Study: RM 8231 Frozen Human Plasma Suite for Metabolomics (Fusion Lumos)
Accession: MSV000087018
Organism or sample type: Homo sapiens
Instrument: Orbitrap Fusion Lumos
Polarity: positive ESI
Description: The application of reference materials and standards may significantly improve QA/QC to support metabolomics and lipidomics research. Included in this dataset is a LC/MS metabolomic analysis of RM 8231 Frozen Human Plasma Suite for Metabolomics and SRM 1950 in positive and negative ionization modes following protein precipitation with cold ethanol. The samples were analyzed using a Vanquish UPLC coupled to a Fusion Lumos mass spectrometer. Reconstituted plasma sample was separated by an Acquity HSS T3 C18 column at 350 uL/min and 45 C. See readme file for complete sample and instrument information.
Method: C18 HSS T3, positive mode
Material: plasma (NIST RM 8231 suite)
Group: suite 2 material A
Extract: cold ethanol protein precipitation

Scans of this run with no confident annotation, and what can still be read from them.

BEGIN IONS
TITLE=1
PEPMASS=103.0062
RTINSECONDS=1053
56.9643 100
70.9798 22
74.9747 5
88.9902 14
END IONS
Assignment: Reads as inorganic or metal-containing ion.

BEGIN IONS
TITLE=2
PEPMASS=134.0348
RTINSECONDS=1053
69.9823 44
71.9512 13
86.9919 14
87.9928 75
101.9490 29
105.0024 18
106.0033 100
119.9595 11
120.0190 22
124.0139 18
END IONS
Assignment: Mass differences fit C2H4 to 106.0033, C2H6O to 87.9928.

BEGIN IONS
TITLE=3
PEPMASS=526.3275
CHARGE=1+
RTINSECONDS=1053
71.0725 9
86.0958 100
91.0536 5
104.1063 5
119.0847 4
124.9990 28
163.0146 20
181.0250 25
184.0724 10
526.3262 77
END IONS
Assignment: Small ions: 91.0536 C7H7+, 86.0958 C5H12N+. Ranked ion formulas (unconfirmed): C28H49NO6P+, score 0.51. If right, neutral C28H48NO6P, [M+H]+.

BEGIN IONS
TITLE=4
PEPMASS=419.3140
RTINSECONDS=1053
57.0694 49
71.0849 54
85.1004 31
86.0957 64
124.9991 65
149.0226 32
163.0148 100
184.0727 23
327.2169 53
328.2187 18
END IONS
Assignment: Small ions: 86.0957 C5H12N+, 85.1004 C6H13+, 71.0849 C5H11+, 57.0694 C4H9+.

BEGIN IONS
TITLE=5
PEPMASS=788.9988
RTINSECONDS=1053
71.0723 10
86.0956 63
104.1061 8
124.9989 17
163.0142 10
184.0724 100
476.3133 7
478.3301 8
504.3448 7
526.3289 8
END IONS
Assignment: Small ions: 104.1061 C5H14NO+, 86.0956 C5H12N+.

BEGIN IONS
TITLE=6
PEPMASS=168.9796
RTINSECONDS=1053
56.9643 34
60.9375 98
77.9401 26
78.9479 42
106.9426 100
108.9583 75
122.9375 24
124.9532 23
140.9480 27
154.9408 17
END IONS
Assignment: Reads as inorganic or metal-containing ion.

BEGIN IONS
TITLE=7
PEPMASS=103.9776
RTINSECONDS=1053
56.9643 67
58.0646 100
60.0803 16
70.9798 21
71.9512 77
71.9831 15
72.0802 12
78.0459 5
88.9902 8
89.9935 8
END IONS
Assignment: Reads as inorganic or metal-containing ion. A better scan would help confirm this.

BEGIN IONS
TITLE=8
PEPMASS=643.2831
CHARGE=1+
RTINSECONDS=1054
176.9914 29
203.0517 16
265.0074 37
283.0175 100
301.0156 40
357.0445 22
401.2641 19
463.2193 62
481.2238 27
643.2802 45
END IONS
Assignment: Mass differences fit C6H12O6 to 463.2193.

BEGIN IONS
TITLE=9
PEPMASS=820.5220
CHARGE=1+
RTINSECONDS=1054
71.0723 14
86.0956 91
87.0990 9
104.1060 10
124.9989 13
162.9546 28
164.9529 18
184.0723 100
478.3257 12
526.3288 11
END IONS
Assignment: Small ions: 104.1060 C5H14NO+, 86.0956 C5H12N+.

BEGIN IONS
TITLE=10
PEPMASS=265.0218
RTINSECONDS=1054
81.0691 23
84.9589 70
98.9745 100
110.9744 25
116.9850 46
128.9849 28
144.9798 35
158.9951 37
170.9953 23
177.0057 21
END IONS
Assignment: Probably not a sample metabolite as such: calcium adduct ion, CaC7H13O8+.

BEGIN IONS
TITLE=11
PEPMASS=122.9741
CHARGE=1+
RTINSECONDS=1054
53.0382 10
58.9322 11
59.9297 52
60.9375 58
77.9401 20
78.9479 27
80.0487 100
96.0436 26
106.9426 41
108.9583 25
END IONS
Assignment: Unassigned.

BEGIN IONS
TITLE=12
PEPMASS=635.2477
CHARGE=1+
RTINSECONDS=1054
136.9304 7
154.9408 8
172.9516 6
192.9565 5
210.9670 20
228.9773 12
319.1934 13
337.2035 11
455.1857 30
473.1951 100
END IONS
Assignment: Mass differences fit C6H10O5 to 473.1951. Ranked ion formulas (unconfirmed): C30H46NaO9P2+, score 0.14.

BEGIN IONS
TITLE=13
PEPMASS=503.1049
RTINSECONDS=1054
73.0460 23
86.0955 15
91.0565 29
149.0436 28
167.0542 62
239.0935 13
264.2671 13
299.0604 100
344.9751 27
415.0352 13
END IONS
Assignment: Reads as siloxane background ion.

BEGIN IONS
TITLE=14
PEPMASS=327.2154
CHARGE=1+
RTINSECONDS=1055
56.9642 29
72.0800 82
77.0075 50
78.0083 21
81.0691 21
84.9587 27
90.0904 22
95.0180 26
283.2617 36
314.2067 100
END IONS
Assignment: Small ions: 90.0904 C4H12NO+, 81.0691 C6H9+, 72.0800 C4H10N+.

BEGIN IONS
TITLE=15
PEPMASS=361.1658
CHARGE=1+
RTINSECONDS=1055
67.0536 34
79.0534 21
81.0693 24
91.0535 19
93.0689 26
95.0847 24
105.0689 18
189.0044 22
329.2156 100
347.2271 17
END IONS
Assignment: The ion is C24H22N2Na+. Class: Benzene and substituted derivatives. Another ion of the same compound would help confirm this.

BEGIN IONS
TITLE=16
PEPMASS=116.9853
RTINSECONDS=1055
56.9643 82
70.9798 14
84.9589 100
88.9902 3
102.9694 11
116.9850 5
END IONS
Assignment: Reads as inorganic or metal-containing ion.

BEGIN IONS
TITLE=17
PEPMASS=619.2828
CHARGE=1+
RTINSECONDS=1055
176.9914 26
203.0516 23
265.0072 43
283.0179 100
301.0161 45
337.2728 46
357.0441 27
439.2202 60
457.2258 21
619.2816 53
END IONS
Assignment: Mass differences fit C6H12O6 to 439.2202. Peaks explained: 439.2202 C21H37NaO6P+, 265.0072 C6H11NaO8P+, 176.9914 C3H7NaO5P+. The ion is C27H49NaO12P+.

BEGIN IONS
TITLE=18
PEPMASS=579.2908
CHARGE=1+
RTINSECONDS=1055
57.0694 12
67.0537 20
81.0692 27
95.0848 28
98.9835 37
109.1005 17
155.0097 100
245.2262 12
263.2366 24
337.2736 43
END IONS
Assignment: Main product ions: 155.0097 C3H8O5P+, 109.1005 C8H13+, 98.9835 H4O4P+, 95.0848 C7H11+, 81.0692 C6H9+, 67.0537 C5H7+. Tentative composition C27H48O11P+.

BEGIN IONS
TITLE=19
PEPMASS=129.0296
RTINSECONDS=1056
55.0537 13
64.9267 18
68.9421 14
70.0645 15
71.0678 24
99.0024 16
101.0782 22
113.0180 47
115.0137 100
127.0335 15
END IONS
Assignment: Probably not a sample metabolite as such: magnesium adduct ion, MgC6H5N2+.

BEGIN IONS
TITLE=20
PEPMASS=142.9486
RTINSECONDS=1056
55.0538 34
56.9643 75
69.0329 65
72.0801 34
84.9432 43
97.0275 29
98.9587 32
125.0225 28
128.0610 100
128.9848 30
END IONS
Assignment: Mass differences fit CO2 to 98.9587.

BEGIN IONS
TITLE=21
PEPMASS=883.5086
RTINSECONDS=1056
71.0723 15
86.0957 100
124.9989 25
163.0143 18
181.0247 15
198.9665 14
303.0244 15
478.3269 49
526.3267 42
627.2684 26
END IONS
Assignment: Small ions: 86.0957 C5H12N+.

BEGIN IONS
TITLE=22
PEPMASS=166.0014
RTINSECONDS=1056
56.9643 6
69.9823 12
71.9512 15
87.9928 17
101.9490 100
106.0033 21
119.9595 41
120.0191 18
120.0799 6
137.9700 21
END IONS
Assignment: Reads as inorganic or metal-containing ion. A better scan would help confirm this.

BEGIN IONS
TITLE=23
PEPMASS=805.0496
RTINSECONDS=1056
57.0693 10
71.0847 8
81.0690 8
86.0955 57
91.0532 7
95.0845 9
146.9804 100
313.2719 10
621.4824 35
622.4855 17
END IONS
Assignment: Small ions: 95.0845 C7H11+, 91.0532 C7H7+, 86.0955 C5H12N+, 81.0690 C6H9+, 71.0847 C5H11+, 57.0693 C4H9+.

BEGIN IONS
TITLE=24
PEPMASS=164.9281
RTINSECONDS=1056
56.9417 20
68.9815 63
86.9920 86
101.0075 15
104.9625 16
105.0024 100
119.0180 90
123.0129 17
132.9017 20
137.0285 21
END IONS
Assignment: Mass differences fit CH4O to 132.9017.

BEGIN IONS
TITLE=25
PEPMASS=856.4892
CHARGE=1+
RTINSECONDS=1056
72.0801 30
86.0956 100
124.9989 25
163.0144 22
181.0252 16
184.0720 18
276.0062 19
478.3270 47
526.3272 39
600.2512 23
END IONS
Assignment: Small ions: 86.0956 C5H12N+, 72.0801 C4H10N+.

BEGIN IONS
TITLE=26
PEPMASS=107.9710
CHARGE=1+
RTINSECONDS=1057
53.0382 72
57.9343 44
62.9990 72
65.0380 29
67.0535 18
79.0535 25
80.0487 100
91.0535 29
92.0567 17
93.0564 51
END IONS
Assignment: No confident match or formula.

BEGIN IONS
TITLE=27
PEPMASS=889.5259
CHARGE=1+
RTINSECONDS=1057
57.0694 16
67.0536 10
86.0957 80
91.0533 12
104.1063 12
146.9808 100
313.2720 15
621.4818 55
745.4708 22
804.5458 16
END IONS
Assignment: Small ions: 104.1063 C5H14NO+, 91.0533 C7H7+, 86.0957 C5H12N+, 67.0536 C5H7+, 57.0694 C4H9+.

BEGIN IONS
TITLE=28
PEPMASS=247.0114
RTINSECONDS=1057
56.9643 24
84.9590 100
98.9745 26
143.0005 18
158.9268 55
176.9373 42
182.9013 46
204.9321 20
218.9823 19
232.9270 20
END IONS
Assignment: Probably not a sample metabolite as such: calcium adduct ion, CaC7H11O7+.

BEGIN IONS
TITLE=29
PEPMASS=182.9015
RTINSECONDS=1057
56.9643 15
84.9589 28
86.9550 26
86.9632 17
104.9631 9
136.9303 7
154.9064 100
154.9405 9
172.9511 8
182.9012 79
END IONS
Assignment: Reads as inorganic or metal-containing ion.

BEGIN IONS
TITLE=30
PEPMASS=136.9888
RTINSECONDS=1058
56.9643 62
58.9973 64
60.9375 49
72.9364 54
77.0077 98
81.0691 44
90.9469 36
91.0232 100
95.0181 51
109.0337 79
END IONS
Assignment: Probably not a sample metabolite as such: iron adduct ion, FeC2H9O3+. A better scan would help confirm this.
